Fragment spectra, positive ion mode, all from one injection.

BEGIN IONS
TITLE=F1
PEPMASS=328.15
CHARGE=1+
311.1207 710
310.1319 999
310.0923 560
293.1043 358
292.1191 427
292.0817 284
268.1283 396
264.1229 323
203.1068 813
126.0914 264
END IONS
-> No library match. Formula: undetermined. Low-mass fragments fit 126.0914 C7H12NO+. Retention 2.6 min.

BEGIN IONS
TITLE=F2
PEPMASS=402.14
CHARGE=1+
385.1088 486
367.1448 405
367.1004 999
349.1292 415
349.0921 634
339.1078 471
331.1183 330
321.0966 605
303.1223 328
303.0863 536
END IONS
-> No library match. Formula: undetermined. Retention 2.7 min.

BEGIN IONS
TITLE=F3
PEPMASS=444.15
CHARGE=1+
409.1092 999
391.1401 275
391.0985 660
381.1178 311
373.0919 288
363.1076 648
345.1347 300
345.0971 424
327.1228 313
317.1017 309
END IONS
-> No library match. Formula: undetermined. Retention 2.7 min.

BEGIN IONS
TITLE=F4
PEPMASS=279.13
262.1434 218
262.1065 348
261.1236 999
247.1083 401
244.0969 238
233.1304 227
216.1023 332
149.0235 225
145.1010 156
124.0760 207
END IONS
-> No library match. Formula: undetermined. Low-mass fragments fit 124.0760 C7H10NO+. Retention 2.8 min.

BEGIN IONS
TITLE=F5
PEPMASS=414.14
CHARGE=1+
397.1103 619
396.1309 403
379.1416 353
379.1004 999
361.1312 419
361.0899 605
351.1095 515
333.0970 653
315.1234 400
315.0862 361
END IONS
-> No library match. Formula: undetermined. Retention 2.6 min.

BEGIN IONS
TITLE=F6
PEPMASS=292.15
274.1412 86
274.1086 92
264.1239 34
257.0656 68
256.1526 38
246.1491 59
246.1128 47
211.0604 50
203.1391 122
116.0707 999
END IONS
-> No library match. Formula: undetermined. Low-mass fragments fit 116.0707 C5H10NO2+. Retention 2.5 min.

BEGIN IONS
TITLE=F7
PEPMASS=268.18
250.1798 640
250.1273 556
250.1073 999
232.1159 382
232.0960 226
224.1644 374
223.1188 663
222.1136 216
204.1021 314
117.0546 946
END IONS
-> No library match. Formula: undetermined. Retention 2.8 min.

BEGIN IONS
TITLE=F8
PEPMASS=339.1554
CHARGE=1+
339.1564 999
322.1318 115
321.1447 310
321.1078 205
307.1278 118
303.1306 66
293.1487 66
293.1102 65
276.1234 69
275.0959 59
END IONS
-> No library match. Formula: undetermined. Retention 2.6 min.

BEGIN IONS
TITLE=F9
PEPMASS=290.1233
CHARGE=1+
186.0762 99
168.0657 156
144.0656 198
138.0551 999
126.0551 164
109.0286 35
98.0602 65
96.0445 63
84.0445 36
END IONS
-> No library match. Formula: undetermined. Low-mass fragments fit 168.0657 C8H10NO3+, 144.0656 C6H10NO3+, 138.0551 C7H8NO2+, 126.0551 C6H8NO2+, 98.0602 C5H8NO+, 96.0445 C5H6NO+. Retention 2.6 min.

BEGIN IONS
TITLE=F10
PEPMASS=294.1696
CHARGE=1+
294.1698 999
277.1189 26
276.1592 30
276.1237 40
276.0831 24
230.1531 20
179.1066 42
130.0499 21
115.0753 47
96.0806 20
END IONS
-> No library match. Formula: undetermined. Low-mass fragments fit 130.0499 C5H8NO3+, 115.0753 C6H11O2+, 96.0806 C6H10N+. Retention 2.7 min.

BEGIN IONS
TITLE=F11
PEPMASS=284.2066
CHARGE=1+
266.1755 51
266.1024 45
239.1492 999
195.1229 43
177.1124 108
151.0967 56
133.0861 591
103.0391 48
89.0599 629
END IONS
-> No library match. Formula: undetermined. Low-mass fragments fit 151.0967 C6H15O4+. Retention 2.5 min.

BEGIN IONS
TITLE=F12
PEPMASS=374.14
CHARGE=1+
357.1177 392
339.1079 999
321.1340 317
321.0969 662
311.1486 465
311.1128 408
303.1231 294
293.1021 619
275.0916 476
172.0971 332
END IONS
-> Probably not a sample metabolite as such: calcium adduct ion, CaC16H29NO4Cl+. Estimated probability 0.71. Retention 2.7 min.

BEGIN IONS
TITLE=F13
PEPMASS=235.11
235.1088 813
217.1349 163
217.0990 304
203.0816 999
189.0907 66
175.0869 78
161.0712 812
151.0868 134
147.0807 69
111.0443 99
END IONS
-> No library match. Formula: undetermined. Retention 2.4 min.

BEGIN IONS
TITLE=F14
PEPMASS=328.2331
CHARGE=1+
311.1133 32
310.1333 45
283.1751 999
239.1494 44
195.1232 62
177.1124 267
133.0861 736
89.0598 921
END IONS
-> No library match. Formula: undetermined. Low-mass fragments fit 89.0598 C4H9O2+. Possible markers: 89.0598 (polyethylene glycol unit). Retention 2.9 min.

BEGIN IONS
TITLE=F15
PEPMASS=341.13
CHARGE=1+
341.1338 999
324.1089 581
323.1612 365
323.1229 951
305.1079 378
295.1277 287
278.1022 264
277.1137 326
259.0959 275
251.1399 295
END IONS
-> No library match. Formula: undetermined. Retention 2.6 min.

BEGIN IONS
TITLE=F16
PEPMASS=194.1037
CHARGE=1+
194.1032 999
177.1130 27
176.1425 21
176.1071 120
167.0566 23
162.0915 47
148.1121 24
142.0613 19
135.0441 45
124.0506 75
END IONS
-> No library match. Formula: undetermined. Low-mass fragments fit 148.1121 C10H14N+, 124.0506 C5H6N3O+. Retention 2.5 min.

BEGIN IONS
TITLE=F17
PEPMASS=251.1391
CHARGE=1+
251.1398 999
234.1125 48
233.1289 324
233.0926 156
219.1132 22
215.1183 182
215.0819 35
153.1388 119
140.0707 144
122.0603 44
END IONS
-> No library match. Formula: undetermined. Low-mass fragments fit 153.1388 C9H17N2+, 140.0707 C7H10NO2+, 122.0603 C7H8NO+. Retention 2.7 min.

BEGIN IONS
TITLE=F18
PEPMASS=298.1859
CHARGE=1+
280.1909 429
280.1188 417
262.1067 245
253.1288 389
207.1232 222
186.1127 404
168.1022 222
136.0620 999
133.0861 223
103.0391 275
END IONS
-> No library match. Formula: undetermined. Low-mass fragments fit 136.0620 C5H6N5+, 133.0861 C6H13O3+. Possible markers: 136.0620 (protonated adenine), 133.0861 (polyethylene glycol unit). Retention 2.5 min.

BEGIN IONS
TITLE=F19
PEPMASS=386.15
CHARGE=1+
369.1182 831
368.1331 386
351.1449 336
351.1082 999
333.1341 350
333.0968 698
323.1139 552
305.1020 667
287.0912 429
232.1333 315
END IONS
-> Reads as metal adduct ion. Estimated probability 0.67. Retention 2.7 min.

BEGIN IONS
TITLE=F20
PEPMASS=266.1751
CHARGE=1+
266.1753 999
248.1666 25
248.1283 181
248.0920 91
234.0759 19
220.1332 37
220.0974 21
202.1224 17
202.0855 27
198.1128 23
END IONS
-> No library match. Formula: undetermined. Retention 2.6 min.

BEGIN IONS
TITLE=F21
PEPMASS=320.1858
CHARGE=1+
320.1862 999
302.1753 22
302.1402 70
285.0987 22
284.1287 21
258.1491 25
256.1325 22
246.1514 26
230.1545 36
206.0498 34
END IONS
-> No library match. Formula: undetermined. Retention 2.6 min.

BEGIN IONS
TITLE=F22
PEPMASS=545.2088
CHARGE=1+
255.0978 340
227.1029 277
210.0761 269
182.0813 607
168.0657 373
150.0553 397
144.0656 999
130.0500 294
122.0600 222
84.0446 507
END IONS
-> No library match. Formula: undetermined. Low-mass fragments fit 168.0657 C8H10NO3+, 144.0656 C6H10NO3+, 130.0500 C5H8NO3+, 122.0600 C7H8NO+, 84.0446 C4H6NO+. Possible markers: 84.0446 (glutamate or glutamine fragment). Retention 2.8 min.

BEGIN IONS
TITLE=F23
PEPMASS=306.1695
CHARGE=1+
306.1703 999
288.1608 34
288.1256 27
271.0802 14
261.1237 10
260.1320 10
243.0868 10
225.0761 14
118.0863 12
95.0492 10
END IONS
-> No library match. Formula: undetermined. Low-mass fragments fit 118.0863 C5H12NO2+, 95.0492 C6H7O+. Retention 2.4 min.

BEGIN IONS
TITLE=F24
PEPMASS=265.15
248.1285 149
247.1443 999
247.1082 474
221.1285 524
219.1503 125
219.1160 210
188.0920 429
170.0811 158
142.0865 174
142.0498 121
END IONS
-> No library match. Formula: undetermined. Retention 2.6 min.

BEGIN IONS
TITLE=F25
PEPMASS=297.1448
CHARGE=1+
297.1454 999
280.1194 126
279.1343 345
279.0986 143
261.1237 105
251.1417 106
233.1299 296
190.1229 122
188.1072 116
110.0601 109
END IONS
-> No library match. Formula: undetermined. Low-mass fragments fit 110.0601 C6H8NO+. Retention 2.7 min.

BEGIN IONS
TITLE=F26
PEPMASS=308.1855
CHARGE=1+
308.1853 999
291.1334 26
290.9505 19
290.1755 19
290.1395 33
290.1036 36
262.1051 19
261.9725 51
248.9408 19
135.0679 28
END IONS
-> Reads as metal adduct ion. Estimated probability 0.56. Retention 2.6 min.

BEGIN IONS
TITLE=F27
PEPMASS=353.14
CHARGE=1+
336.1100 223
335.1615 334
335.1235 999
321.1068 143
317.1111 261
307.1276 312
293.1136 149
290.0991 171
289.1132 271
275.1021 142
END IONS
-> Reads as metal adduct ion. Estimated probability 0.64. Retention 2.7 min.

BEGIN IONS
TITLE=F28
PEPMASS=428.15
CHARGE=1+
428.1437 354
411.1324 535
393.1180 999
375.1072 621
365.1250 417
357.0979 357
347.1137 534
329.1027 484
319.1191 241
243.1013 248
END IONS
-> Reads as metal adduct ion. Estimated probability 0.56. Retention 2.7 min.

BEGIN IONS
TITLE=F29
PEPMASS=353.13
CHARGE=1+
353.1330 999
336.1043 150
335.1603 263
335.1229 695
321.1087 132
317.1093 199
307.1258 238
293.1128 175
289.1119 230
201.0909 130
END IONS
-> Reads as metal adduct ion. Estimated probability 0.63. Retention 2.8 min.

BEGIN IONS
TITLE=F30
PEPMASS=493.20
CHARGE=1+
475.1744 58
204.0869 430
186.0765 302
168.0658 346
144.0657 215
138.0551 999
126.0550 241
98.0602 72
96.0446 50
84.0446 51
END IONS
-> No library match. Formula: undetermined. Low-mass fragments fit 168.0658 C8H10NO3+, 144.0657 C6H10NO3+, 138.0551 C7H8NO2+, 126.0550 C6H8NO2+, 98.0602 C5H8NO+, 84.0446 C4H6NO+. Retention 2.6 min.

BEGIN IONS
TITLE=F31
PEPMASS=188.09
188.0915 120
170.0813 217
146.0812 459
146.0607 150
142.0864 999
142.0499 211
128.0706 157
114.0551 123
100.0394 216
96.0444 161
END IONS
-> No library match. Formula: undetermined. Low-mass fragments fit 170.0813 C8H12NO3+, 146.0812 C6H12NO3+, 142.0864 C7H12NO2+, 142.0499 C6H8NO3+, 128.0706 C6H10NO2+, 114.0551 C5H8NO2+, 100.0394 C4H6NO2+, 96.0444 C5H6NO+. Retention 2.7 min.

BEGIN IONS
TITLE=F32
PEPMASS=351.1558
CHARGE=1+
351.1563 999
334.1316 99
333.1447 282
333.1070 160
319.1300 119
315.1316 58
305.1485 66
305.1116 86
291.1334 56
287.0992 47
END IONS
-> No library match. Formula: undetermined. Retention 2.8 min.

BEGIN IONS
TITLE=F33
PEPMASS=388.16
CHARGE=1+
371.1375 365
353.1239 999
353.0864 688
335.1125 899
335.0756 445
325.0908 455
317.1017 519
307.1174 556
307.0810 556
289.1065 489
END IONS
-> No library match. Formula: undetermined. Retention 2.7 min.

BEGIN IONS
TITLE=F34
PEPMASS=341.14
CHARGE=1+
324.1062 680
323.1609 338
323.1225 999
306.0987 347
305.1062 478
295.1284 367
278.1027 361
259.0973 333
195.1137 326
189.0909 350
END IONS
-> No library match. Formula: undetermined. Retention 2.8 min.

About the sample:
Source given for the study: environmental samples
Acquired on: Q Exactive
Preparation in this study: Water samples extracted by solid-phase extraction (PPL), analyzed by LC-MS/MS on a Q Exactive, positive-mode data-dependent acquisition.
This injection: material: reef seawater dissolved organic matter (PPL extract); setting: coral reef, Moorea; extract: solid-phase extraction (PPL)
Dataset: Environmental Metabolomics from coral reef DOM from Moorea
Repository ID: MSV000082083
